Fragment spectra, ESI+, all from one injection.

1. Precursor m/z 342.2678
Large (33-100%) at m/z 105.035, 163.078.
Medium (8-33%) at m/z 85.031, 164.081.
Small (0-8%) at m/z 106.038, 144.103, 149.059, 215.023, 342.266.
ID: Tentative composition C19H36NO4+. A better scan would help confirm this. Eluted at 5.5 min.

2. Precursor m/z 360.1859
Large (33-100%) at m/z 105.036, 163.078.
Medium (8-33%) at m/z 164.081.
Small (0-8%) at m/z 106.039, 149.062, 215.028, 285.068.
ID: Tentative composition C17H30NO5S+. Class: Carboxylic acids and derivatives. A better scan would help confirm this. Eluted at 5.5 min.

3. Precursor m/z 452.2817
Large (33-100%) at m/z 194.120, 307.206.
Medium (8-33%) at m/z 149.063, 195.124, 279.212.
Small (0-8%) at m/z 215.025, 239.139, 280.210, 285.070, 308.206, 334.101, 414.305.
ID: Tentative composition C25H42NO4S+. A better scan would help confirm this. Eluted at 5.4 min.

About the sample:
Organism: Homo sapiens
Mass spectrometer: maXis
Preparation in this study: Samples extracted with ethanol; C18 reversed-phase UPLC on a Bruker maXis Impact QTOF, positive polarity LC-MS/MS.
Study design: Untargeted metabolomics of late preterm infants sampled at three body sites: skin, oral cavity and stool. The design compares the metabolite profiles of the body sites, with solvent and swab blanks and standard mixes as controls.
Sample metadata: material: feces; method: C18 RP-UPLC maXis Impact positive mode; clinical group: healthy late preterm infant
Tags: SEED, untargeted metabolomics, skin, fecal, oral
